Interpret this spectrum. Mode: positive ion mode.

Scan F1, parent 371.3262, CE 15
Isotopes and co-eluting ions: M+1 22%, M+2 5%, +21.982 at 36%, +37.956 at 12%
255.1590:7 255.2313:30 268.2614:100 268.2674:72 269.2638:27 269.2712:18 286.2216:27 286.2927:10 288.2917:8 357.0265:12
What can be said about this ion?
Ion formula probably C21H43N2O3+. A better scan would help confirm this. tR 480 s.

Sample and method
Mass spectrometer: Waters SYNAPT G2-S
